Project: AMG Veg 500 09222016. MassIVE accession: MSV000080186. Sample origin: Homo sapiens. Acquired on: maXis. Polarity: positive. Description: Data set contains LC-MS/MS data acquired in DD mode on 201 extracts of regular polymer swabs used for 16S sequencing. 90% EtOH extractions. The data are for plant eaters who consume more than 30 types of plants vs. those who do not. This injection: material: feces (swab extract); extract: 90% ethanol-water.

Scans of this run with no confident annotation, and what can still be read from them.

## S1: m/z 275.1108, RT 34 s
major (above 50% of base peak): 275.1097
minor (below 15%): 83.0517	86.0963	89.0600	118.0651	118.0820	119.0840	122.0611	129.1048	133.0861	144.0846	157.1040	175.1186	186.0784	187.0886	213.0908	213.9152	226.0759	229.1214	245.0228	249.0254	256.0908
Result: Fragments with one fitting formula: 133.0861 C6H13O3+, 118.0651 C8H8N+, 89.0600 C4H9O2+, 86.0963 C5H12N+. Formula: undetermined. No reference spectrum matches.

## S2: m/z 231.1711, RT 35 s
major (above 50% of base peak): 86.0964 [C5H12N+]
moderate (15-50%): 231.1718 [precursor]
minor (below 15%): 87.1002	114.0908	115.0753	116.0725	117.0633	118.0836	119.0335	126.0478	126.0911	132.1044	142.9900	153.9528	184.1065	185.1632	203.1394	213.0555	229.1579
Result: C11H23N2O3+; most likely C11H22N2O3 as [M+H]+. No structure assigned. Likely class: Carboxylic acids and derivatives. A better scan would help confirm this.

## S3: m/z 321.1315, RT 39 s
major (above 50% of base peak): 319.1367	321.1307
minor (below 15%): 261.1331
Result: Tentative composition C12H26KO7+. This ion alone may not settle the call. Some main peaks are unassigned, so the spectrum may be mixed.

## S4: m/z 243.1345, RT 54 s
major (above 50% of base peak): 86.0971 [C5H12N+]	132.1030 [C6H14NO2+]	197.1283 [C10H17N2O2+ (CH2O2 lost)]
moderate (15-50%): 84.0439 [C4H6NO+]	129.0661 [C5H9N2O2+]	243.1333 [precursor]
minor (below 15%): 110.0248 [C5H4NO2+]	145.0585	152.1123	164.0042	165.1004	169.0500 [C8H9O4+ (C3H10N2 lost)]	180.0193	182.0169	201.0075	202.2167	207.1344	219.8793	220.2002	220.9833	222.0178	225.0736
Result: C11H19N2O4+; most likely C11H18N2O4 as [M+H]+. No structure assigned. Likely class: Carboxylic acids and derivatives.
Possible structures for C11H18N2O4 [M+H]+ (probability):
  Pyroglutamylleucine, CC(C)CC(NC(=O)C1CCC(=O)N1)C(=O)O (0.22)
  PyroglutamylIsoleucine, CCC(C)C(NC(=O)C1CCC(=O)N1)C(=O)O (0.05)
  not listed (0.73)

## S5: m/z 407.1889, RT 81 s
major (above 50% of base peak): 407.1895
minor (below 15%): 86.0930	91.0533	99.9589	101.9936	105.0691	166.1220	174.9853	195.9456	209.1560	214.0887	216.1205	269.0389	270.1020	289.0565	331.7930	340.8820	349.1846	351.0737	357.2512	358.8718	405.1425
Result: Tentative composition C16H32NaO10+.

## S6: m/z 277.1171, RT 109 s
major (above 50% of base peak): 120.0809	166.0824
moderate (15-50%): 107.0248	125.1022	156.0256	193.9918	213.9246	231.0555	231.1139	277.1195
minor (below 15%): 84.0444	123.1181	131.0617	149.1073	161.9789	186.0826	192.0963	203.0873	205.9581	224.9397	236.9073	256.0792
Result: Fragments with one fitting formula: 149.1073 C9H13N2+, 120.0809 C8H10N+, 84.0444 C4H6NO+. Formula: undetermined. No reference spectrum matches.

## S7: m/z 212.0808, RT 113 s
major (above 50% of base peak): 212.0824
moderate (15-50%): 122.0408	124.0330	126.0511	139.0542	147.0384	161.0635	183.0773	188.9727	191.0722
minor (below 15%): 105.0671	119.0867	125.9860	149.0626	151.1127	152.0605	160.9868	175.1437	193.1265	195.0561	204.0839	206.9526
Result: Mass differences fit C2H4O2 to 152.0605. Formula: undetermined. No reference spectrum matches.

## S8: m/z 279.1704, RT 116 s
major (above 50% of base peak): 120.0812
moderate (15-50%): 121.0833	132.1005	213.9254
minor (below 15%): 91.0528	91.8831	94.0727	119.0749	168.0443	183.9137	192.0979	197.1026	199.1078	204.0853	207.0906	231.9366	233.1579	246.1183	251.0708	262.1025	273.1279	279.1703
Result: [M+H]+ of C15H22N2O3; a weak lead is Phenylalanylisoleucine, CCC(C)C(NC(=O)C(N)Cc1ccccc1)C(=O)O or something close to it.

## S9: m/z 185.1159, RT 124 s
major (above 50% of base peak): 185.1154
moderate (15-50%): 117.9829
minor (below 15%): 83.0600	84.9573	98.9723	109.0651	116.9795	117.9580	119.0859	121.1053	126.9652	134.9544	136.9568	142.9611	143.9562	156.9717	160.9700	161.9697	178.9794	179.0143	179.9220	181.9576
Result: Fragments with one fitting formula: 119.0859 C9H11+, 109.0651 C7H9O+. Formula: undetermined. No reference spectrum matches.

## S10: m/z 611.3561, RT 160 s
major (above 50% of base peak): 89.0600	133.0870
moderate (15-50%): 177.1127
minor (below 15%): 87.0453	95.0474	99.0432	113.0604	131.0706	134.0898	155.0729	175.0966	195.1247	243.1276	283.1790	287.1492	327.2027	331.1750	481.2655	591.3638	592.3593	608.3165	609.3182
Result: Fragments with one fitting formula: 131.0706 C6H11O3+, 89.0600 C4H9O2+. Formula: undetermined. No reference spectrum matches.

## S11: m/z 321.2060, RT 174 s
major (above 50% of base peak): 257.1897 [C18H25O+ (CH2O2 + H2O lost)]
moderate (15-50%): 145.1021 [C11H13+]	157.1017 [C12H13+]	159.1180 [C12H15+]	199.1484 [C15H19+]	227.1431 [C16H19O+ (C3H10O3 lost)]	239.1787	245.1513	258.1960	285.1866	303.1979
minor (below 15%): 91.0562	95.0872	119.0866 [C9H11+]	121.1020 [C9H13+]	131.0855 [C10H11+]	143.0878	147.1168 [C11H15+]	167.0880	173.1371	197.1384	240.1766
Result: C19H29O4+; most likely C19H28O4 as [M+H]+. No structure assigned.

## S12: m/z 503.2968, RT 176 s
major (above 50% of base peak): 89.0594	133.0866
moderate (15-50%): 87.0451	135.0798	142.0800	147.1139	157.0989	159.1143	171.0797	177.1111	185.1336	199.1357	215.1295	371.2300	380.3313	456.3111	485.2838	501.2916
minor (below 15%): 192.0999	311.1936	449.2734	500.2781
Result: Fragments with one fitting formula: 133.0866 C6H13O3+, 89.0594 C4H9O2+. Formula: undetermined. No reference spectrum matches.

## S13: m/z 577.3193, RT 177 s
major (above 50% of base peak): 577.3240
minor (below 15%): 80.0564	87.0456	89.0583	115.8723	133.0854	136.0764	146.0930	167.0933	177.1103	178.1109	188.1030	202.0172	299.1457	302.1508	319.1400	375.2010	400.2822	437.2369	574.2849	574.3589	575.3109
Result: Fragments with one fitting formula: 136.0764 C8H10NO+. Formula: undetermined. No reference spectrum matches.

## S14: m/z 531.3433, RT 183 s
major (above 50% of base peak): 460.3066 [C27H42NO5+ (C3H5NO lost)]
moderate (15-50%): 461.3102	531.3411 [precursor]
minor (below 15%): 89.0576	121.1006	122.1052	124.0829	133.0820	133.1010	142.0832	143.1080	149.0954 [C10H13O+]	153.0729	164.1031	215.1793	221.1368	330.2444	398.3047 [C26H40NO2+]	442.2956 [C27H40NO4+ (C3H7NO2 lost)]	528.3167	529.2591	529.3148
Result: Tentative composition C30H47N2O6+.

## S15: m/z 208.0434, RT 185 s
major (above 50% of base peak): 190.0326 [C10H8NOS+ (H2O lost)]	208.0423 [precursor]
moderate (15-50%): 120.0436 [C7H6NO+ (C3H4OS lost)]
minor (below 15%): 107.0855	147.1021	162.0898	192.0419
Result: Tentative composition C10H10NO2S+. The call may need more than this one scan.
Possible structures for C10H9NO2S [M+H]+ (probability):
  Aeruginol, OCc1csc(-c2ccccc2O)n1 (0.16)
  4-[4-(hydroxymethyl)-1,3-thiazol-2-yl]phenol, OCc1csc(-c2ccc(O)cc2)n1 (0.04)
  not listed (0.80)

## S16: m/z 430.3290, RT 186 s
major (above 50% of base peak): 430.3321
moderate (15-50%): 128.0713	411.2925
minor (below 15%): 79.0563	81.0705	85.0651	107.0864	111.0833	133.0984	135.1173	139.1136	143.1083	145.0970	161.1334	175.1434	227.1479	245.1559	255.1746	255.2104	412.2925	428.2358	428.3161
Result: Fragments with one fitting formula: 145.0970 C6H13N2O2+, 135.1173 C10H15+, 128.0713 C6H10NO2+, 85.0651 C5H9O+, 81.0705 C6H9+. Formula: undetermined. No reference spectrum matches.

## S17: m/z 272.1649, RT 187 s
major (above 50% of base peak): 167.0863 [C13H11+]
moderate (15-50%): 88.0765 [C4H10NO+]	152.0619 [C12H8+•]	165.0693
minor (below 15%): 86.0963	127.1127	135.1172	144.0957	153.0664	159.0188	166.0835	167.1319	168.0941 [C13H12+•]	190.1329	191.0733	215.0828	226.2161	227.1168	253.2130	254.2081	272.1641 [precursor]
Result: C17H22NO2+; most likely C17H21NO2 as [M+H]+. No structure assigned. Likely class: Benzene and substituted derivatives.
Possible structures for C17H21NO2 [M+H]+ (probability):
  Diphenhydramine-N-oxide, C[N+](C)([O-])CCOC(c1ccccc1)c1ccccc1 (0.45)
  not listed (0.55)

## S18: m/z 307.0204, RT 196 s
major (above 50% of base peak): 307.0215 [precursor]
moderate (15-50%): 203.0276 [C10H7N2OS+]	219.9881 [C10H6NOS2+ (C3H5NO2 lost)]	261.0170
minor (below 15%): 86.9900 [C3H3OS+]	95.0860	104.9999 [C3H5O2S+]	118.0949	120.0441 [C7H6NO+]	141.9792 [C5H4NS2+]	167.1408	169.1531	189.1292	202.1052	204.0299	229.0405	247.1277	249.1420	252.1912	262.0169	263.0379	305.1586
Result: C13H11N2O3S2+; most likely C13H10N2O3S2 as [M+H]+. No structure assigned. Likely class: Carboxylic acids and derivatives. A better scan would help confirm this.
Possible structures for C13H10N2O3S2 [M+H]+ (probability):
  O=C(O)C1CSC(c2csc(-c3ccccc3O)n2)=N1 (0.48)
  C=COc1ccc2nc(C3=NC(C(=O)O)CS3)sc2c1 (0.05)
  O=C(O)C1CSC(C=Cc2nc3ccc(O)cc3s2)=N1 (0.03)
  not listed (0.44)

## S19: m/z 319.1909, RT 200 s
major (above 50% of base peak): 165.0919 [C10H13O2+]
moderate (15-50%): 149.0960 [C10H13O+]	203.1083	283.1691 [C19H23O2+ (2 H2O lost)]	301.1796 [C19H25O3+ (H2O lost)]	319.1928 [precursor]
minor (below 15%): 91.0530	97.1023 [C7H13+]	119.0870	121.1017 [C9H13+]	125.0957 [C8H13O+]	137.0951	163.1153	171.1173 [C13H15+]	177.0924	189.0956	191.1051	204.1102	205.1201	273.1897	284.1752	302.1866
Result: C19H27O4+; most likely C19H26O4 as [M+H]+. No structure assigned. A better scan would help confirm this.
Possible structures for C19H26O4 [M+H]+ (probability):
  Cc1c(C)c2c(c(C)c1O)C=CC(C)(CCCC(C)C(=O)O)O2 (in silico) (0.10)
  not listed (0.90)

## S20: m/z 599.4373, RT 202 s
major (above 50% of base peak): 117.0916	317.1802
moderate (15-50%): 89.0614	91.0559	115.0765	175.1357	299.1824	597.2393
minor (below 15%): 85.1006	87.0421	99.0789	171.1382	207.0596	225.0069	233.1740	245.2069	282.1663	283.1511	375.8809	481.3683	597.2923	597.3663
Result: Tentatively PPG (10), CC(O)COC(C)COC(C)COC(C)COC(C)COC(C)COC(C)COC(C)COC(C)COC(C)CO (C30H62O11, [M+H]+). Some main peaks are unassigned, so the spectrum may be mixed.

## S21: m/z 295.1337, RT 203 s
major (above 50% of base peak): 107.0496 [C7H7O+]	121.0654 [C8H9O+]	147.0808 [C10H11O+]	149.0594 [C9H9O2+]	295.1335 [precursor]
moderate (15-50%): 171.1388
minor (below 15%): 77.0377 [C6H5+]	79.0548	93.0706 [C7H9+]	108.0531	122.0676	145.0665	150.0646	171.0800 [C12H11O+]	173.0621
Result: C19H19O3+; most likely C19H18O3 as [M+H]+. No structure assigned.

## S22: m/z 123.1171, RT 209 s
major (above 50% of base peak): 81.0704 [C6H9+ (C3H6 lost)]	123.1177 [precursor]
moderate (15-50%): 79.0543 [C6H7+ (C3H8 lost)]
Result: The ion is C9H15+.
